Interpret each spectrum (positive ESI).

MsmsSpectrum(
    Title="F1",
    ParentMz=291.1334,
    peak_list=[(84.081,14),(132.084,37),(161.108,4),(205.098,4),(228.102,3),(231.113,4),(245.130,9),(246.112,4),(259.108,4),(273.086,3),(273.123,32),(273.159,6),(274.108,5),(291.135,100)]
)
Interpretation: Tentative composition C15H19N2O4+. (p = 0.75). It comes off at 3.6 min.
Fragment ions: 291.135 = C15H19N2O4+ precursor; 274.108 = C15H16NO4+ loss of NH3; 273.123 = C15H17N2O3+ loss of H2O; 259.108 = C14H15N2O3+ loss of CH4O; 246.112 = C14H16NO3+ loss of CH3NO; 231.113 = C13H15N2O2+ loss of C2H4O2; 228.102 = C14H14NO2+ loss of CH5NO2; 205.098 = C11H13N2O2+ loss of C4H6O2; 161.108 = C10H13N2+; 84.081 = C5H10N+

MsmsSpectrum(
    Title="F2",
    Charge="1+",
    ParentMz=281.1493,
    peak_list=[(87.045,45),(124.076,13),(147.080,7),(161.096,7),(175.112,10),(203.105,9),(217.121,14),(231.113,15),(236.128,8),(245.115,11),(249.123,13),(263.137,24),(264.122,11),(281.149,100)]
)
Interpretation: Tentative composition C14H21N2O4+. (p = 0.84). It comes off at 3.6 min.
Fragment ions: 281.149 = C14H21N2O4+ precursor; 249.123 = C13H17N2O3+ loss of CH4O; 231.113 = C13H15N2O2+ loss of CH6O2; 175.112 = C12H15O+; 161.096 = C11H13O+; 147.080 = C10H11O+; 124.076 = C7H10NO+; 87.045 = C4H7O2+

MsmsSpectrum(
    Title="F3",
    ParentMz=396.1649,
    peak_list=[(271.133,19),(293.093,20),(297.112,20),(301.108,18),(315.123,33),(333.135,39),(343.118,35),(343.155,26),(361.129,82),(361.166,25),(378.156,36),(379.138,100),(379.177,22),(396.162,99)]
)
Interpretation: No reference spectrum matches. Formula: undetermined. Losses from the precursor: H2O to 378.156, H2O + NH3 to 361.129. It comes off at 3.6 min.

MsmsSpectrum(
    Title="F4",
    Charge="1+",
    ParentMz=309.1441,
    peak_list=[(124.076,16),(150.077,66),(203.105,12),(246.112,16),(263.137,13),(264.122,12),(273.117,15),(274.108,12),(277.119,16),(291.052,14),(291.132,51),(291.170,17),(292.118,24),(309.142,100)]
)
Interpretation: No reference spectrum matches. Formula: undetermined. Losses from the precursor: NH3 to 292.118, CH4O to 277.119, H2O + NH3 to 274.108, CH3NO to 264.122. Fragments with one fitting formula: 150.077 C6H8N5+, 124.076 C7H10NO+. It comes off at 3.7 min.

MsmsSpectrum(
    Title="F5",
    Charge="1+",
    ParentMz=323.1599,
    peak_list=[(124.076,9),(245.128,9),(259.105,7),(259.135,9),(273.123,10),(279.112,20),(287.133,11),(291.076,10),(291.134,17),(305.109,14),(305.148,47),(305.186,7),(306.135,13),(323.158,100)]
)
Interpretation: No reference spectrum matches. Formula: undetermined. Losses from the precursor: NH3 to 306.135, CH4O to 291.134. Fragments with one fitting formula: 124.076 C7H10NO+. It comes off at 3.7 min.

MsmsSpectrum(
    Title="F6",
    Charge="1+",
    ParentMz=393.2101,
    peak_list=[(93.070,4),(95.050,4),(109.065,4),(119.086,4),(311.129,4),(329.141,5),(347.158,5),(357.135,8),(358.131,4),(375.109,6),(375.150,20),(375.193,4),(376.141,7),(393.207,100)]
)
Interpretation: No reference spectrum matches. Formula: undetermined. Fragments with one fitting formula: 119.086 C9H11+, 109.065 C7H9O+, 95.050 C6H7O+, 93.070 C7H9+. It comes off at 3.7 min.

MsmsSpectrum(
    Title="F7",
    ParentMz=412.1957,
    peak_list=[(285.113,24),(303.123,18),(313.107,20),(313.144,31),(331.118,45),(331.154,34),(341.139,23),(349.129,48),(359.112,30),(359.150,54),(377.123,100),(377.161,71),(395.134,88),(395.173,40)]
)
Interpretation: Ion C20H30NO8+, likely [M+NH4]+ of C20H26O8; structure open. (p = 0.94). It comes off at 3.8 min.
Fragment ions: 377.161 = C20H25O7+ loss of H2O + NH3; 359.150 = C20H23O6+ loss of 2 H2O + NH3; 349.129 = C18H21O7+ loss of C2H9NO; 341.139 = C20H21O5+ loss of H9NO3; 331.154 = C19H23O5+ loss of CH7NO3; 331.118 = C18H19O6+ loss of C2H11NO2; 313.144 = C19H21O4+ loss of CH9NO4; 303.123 = C17H19O5+; 285.113 = C17H17O4+

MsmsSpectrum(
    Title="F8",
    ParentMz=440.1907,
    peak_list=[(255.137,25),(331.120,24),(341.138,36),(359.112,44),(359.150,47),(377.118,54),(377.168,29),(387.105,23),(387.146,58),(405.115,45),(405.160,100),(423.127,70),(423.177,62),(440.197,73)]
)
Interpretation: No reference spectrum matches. Formula: undetermined. It comes off at 3.8 min.

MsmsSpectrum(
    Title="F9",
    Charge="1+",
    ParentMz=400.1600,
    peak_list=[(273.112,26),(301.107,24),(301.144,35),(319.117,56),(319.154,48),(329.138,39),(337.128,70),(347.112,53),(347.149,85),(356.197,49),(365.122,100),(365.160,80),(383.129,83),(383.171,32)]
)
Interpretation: Ion C18H26NO9+, likely [M+NH4]+ of C18H22O9; structure open. It comes off at 3.8 min.

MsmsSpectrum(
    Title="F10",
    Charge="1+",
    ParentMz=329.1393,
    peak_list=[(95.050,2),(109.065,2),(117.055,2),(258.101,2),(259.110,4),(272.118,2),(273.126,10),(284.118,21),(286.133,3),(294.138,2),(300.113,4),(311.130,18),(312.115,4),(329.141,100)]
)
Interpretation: Ion C20H17N4O+, likely [M+H]+ of C20H16N4O; structure open. (p = 0.88). It comes off at 3.8 min.
Fragment ions: 329.141 = C20H17N4O+ precursor; 311.130 = C20H15N4+ loss of H2O; 300.113 = C19H14N3O+ loss of CH3N; 284.118 = C19H14N3+ loss of CH3NO; 273.126 = C18H15N3+•; 272.118 = C18H14N3+ loss of C2H3NO; 109.065 = C7H9O+; 95.050 = C6H7O+
Ranked candidates for C20H16N4O [M+H]+: O=C1NCCCc2[nH]c3c(ccc4cnc(-c5cccnc5)cc43)c21 (0.06); O=C1NCCc2c(-c3[nH]c4cccc5c4c3CN5)[nH]c3cccc1c23 (in silico) (0.05); Cn1ncc2c1CCc1c-2c2c(c3c1[nH]c1ccccc13)CNC2=O (0.04); other (0.85)

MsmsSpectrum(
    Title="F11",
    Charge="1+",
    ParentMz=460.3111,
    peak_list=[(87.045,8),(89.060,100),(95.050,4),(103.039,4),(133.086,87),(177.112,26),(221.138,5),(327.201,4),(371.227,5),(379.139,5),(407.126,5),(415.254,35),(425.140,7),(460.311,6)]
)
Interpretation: [M+NH4]+ of C20H42O10; best candidate, uncertain: PEG-10EO, CCOCCOCCOCCOCCOCCOCCOCCOCCOCCO. Likely class: Organooxygen compounds. (p = 0.52). It comes off at 3.8 min.
Fragment ions: 460.311 = C20H46NO10+ precursor; 415.254 = C18H39O10+ loss of C2H7N; 327.201 = C14H31O8+; 221.138 = C10H21O5+; 177.112 = C8H17O4+; 103.039 = C4H7O3+; 95.050 = C6H7O+; 89.060 = C4H9O2+; 87.045 = C4H7O2+
Ranked candidates for C20H42O10 [M+NH4]+: PEG-10EO, CCOCCOCCOCCOCCOCCOCCOCCOCCOCCO (0.52); other (0.48)

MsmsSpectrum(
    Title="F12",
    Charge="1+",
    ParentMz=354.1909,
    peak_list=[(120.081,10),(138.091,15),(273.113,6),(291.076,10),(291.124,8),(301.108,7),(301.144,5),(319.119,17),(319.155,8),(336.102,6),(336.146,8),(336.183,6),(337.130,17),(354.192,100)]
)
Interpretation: Ion C18H28NO6+, likely [M+H]+ of C18H27NO6; structure open. (p = 0.93). It comes off at 3.8 min.
Fragment ions: 354.192 = C18H28NO6+ precursor; 319.155 = C18H23O5+ loss of H2O + NH3; 301.144 = C18H21O4+ loss of 2 H2O + NH3; 291.124 = C16H19O5+ loss of C2H9NO; 273.113 = C16H17O4+ loss of C2H11NO2; 138.091 = C8H12NO+; 120.081 = C8H10N+

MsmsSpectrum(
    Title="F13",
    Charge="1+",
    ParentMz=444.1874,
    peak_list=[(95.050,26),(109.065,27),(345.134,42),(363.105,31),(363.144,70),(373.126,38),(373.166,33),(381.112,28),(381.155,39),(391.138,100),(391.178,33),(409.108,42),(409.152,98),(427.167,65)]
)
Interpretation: Reads as metal adduct ion. (p = 0.53). It comes off at 3.8 min.

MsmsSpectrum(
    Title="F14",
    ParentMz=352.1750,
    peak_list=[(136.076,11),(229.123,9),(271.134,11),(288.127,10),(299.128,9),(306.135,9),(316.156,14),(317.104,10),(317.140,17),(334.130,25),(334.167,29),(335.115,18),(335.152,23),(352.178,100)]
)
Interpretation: Composition C18H26NO6+; not identified further. (p = 1.00). It comes off at 3.8 min.
Fragment ions: 352.178 = C18H26NO6+ precursor; 306.135 = C16H20NO5+ loss of C2H6O; 299.128 = C18H19O4+ loss of 2 H2O + NH3; 271.134 = C17H19O3+ loss of CH7NO3; 229.123 = C15H17O2+

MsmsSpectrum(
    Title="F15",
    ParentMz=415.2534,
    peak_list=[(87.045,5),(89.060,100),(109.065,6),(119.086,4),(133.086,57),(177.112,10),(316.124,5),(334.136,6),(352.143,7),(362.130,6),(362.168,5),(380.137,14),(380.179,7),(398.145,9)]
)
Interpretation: Likely Nonaethylene glycol, OCCOCCOCCOCCOCCOCCOCCOCCOCCO (C18H38O10, [M+H]+). (p = 0.83). It comes off at 3.8 min.
Fragment ions: 177.112 = C8H17O4+ (piece *CCOCCOCCOCCO); 119.086 = C9H11+; 109.065 = C7H9O+; 89.060 = C4H9O2+ (piece *CCOCCO); 87.045 = C4H7O2+
Ranked candidates for C18H38O10 [M+H]+: Nonaethylene glycol, OCCOCCOCCOCCOCCOCCOCCOCCOCCO (0.83); other (0.17)

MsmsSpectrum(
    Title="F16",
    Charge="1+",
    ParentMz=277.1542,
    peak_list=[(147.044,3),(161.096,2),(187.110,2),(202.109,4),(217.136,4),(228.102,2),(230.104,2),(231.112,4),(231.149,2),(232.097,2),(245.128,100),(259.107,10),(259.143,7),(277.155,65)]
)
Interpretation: Tentative composition C15H21N2O3+. (p = 0.74). It comes off at 3.8 min.
Fragment ions: 277.155 = C15H21N2O3+ precursor; 245.128 = C14H17N2O2+ loss of CH4O
Ranked candidates for C15H20N2O3 [M+H]+: COC12ONC(c3ccccc3O)C1N1CCC2CC1 (0.18); other (0.82)

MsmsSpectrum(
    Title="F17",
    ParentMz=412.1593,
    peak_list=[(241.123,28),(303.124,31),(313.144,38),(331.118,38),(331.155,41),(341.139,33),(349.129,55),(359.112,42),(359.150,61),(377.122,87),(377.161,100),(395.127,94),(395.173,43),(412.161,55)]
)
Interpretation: Ion C19H26NO9+, likely [M+NH4]+ of C19H22O9; structure open. It comes off at 3.9 min.

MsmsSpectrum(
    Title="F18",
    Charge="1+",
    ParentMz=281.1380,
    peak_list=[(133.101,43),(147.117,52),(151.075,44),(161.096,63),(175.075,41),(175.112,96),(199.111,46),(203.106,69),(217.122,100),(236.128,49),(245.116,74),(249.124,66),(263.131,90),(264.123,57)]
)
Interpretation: Ion C15H21O5+, likely [M+H]+ of C15H20O5; structure open. (p = 0.87). It comes off at 3.9 min.
Fragment ions: 217.122 = C14H17O2+ loss of CH2O2 + H2O; 199.111 = C14H15O+ loss of CH6O4; 175.112 = C12H15O+; 175.075 = C11H11O2+; 161.096 = C11H13O+; 151.075 = C9H11O2+; 147.117 = C11H15+

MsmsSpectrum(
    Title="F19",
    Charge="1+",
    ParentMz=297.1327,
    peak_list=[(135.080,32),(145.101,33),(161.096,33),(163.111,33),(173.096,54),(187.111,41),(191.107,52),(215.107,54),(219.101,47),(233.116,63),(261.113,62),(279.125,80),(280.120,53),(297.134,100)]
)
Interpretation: Ion C15H21O6+, likely [M+H]+ of C15H20O6; structure open. (p = 0.84). It comes off at 4.0 min.
Fragment ions: 297.134 = C15H21O6+ precursor; 261.113 = C15H17O4+ loss of 2 H2O; 215.107 = C14H15O2+ loss of CH6O4; 191.107 = C12H15O2+; 187.111 = C13H15O+; 173.096 = C12H13O+; 163.111 = C11H15O+; 161.096 = C11H13O+; 145.101 = C11H13+

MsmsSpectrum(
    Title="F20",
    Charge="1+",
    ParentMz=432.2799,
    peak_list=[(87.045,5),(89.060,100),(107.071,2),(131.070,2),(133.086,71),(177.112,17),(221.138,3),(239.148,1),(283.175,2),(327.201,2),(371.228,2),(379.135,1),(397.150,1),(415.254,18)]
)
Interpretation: Likely Nonaethylene glycol, OCCOCCOCCOCCOCCOCCOCCOCCOCCO (C18H38O10, [M+NH4]+). Likely class: Organooxygen compounds. (p = 0.88). It comes off at 4.0 min.
Fragment ions: 415.254 = C18H39O10+ loss of NH3; 177.112 = C8H17O4+ (piece *CCOCCOCCOCCO); 89.060 = C4H9O2+ (piece *CCOCCO); 87.045 = C4H7O2+
Ranked candidates for C18H38O10 [M+NH4]+: Nonaethylene glycol, OCCOCCOCCOCCOCCOCCOCCOCCOCCO (0.88); other (0.12)

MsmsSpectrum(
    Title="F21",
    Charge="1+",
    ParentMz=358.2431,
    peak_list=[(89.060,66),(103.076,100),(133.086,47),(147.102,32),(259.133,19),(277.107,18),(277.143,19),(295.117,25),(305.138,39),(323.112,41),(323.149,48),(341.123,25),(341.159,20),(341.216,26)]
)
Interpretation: [M+NH4]+ of C15H32O8; a weak lead is COCCOCCOCCOCCOCCOCCOCCO or something close to it. It comes off at 4.0 min.

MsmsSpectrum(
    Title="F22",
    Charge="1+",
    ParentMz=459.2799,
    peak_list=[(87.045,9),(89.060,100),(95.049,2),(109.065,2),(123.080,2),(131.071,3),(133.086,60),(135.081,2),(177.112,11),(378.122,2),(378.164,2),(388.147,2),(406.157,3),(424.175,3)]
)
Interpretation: Likely decaethylene glycol, OCCOCCOCCOCCOCCOCCOCCOCCOCCOCCO (C20H42O11, [M+H]+). Likely class: Organooxygen compounds. (p = 0.89). It comes off at 4.0 min.
Fragment ions: 177.112 = C8H17O4+ (piece *CCOCCOCCOCCO); 89.060 = C4H9O2+ (piece *CCOCCO); 87.045 = C4H7O2+
Ranked candidates for C20H42O11 [M+H]+: decaethylene glycol, OCCOCCOCCOCCOCCOCCOCCOCCOCCOCCO (0.89); other (0.11)

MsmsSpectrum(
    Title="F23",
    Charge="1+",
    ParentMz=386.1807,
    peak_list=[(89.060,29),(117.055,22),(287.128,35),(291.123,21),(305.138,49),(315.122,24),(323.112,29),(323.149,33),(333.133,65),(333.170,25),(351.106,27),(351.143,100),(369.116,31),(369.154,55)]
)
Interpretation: Ion C18H28NO8+, likely [M+NH4]+ of C18H24O8; structure open. (p = 0.97). It comes off at 4.0 min.
Fragment ions: 369.154 = C18H25O8+ loss of NH3; 333.133 = C18H21O6+ loss of 2 H2O + NH3; 323.149 = C17H23O6+ loss of CH5NO2; 323.112 = C16H19O7+ loss of C2H9NO; 305.138 = C17H21O5+ loss of CH7NO3; 291.123 = C16H19O5+ loss of C2H9NO3; 287.128 = C17H19O4+ loss of CH9NO4; 117.055 = C5H9O3+; 89.060 = C4H9O2+

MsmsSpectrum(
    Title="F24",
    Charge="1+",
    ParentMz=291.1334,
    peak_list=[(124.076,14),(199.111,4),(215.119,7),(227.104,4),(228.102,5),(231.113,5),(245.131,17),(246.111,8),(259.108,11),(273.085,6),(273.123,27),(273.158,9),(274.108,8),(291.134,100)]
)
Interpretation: Composition C15H19N2O4+; not identified further. (p = 1.00). It comes off at 4.0 min.
Fragment ions: 291.134 = C15H19N2O4+ precursor; 274.108 = C15H16NO4+ loss of NH3; 259.108 = C14H15N2O3+ loss of CH4O; 231.113 = C13H15N2O2+ loss of C2H4O2; 228.102 = C14H14NO2+ loss of CH5NO2; 215.119 = C13H15N2O+ loss of C2H4O3; 124.076 = C7H10NO+

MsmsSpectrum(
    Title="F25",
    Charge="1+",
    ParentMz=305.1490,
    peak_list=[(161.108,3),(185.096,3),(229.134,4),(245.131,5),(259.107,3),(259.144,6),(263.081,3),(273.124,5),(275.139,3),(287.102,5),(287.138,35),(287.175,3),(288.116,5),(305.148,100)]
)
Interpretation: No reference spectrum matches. Formula: undetermined. Losses from the precursor: H2O to 287.138, CH4O to 273.124, CH2O2 to 259.144. Fragments with one fitting formula: 161.108 C10H13N2+. It comes off at 4.1 min.

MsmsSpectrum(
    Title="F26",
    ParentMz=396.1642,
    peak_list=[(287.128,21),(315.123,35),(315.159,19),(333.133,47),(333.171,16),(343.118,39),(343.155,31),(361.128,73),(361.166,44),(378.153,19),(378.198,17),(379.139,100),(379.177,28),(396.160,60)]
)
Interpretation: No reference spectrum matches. Ranked ion formulas (unconfirmed): C19H26NO8+ 0.77. Assuming C19H26NO8+: fragment formulas: 379.139 C19H23O8+, 361.128 C19H21O7+, 343.118 C19H19O6+, 333.133 C18H21O6+, 315.123 C18H19O5+, 287.128 C17H19O4+. Losses from the precursor: NH3 to 379.139, H2O + NH3 to 361.128. It comes off at 4.1 min.

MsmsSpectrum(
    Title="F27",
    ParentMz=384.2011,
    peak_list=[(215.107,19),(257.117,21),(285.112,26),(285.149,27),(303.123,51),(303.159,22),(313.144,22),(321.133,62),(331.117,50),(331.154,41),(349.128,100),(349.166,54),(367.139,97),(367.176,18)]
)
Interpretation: Ion C19H30NO7+, likely [M+NH4]+ of C19H26O7; structure open. (p = 0.99). It comes off at 4.1 min.
Fragment ions: 367.176 = C19H27O7+ loss of NH3; 349.166 = C19H25O6+ loss of H2O + NH3; 331.154 = C19H23O5+ loss of 2 H2O + NH3; 321.133 = C17H21O6+ loss of C2H9NO; 313.144 = C19H21O4+ loss of H9NO3; 303.159 = C18H23O4+ loss of CH7NO3; 303.123 = C17H19O5+ loss of C2H11NO2; 285.149 = C18H21O3+ loss of CH9NO4; 285.112 = C17H17O4+ loss of C2H13NO3

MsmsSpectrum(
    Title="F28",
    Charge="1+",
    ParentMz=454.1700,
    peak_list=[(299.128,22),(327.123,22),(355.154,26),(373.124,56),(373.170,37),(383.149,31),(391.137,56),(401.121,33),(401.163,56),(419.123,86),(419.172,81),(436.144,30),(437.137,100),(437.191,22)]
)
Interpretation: Tentative composition C21H28NO10+. A better scan would help confirm this. It comes off at 4.1 min.

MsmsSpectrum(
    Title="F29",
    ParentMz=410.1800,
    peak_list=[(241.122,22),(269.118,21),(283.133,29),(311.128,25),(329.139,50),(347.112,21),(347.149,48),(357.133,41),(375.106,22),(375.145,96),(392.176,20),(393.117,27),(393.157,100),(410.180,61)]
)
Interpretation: Ion C20H28NO8+, likely [M+NH4]+ of C20H24O8; structure open. (p = 0.95). It comes off at 4.1 min.
Fragment ions: 410.180 = C20H28NO8+ precursor; 375.145 = C20H23O7+ loss of H2O + NH3; 357.133 = C20H21O6+ loss of 2 H2O + NH3; 347.149 = C19H23O6+ loss of CH5NO2; 347.112 = C18H19O7+ loss of C2H9NO; 329.139 = C19H21O5+ loss of CH7NO3; 311.128 = C19H19O4+ loss of CH9NO4; 283.133 = C18H19O3+; 269.118 = C17H17O3+; 241.122 = C16H17O2+

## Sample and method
Source given for the study: environmental samples
Acquired on: Q Exactive
Preparation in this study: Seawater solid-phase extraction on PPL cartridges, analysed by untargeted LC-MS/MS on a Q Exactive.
Material: coastal sea water DOM
Extract: PPL solid-phase extraction
Study: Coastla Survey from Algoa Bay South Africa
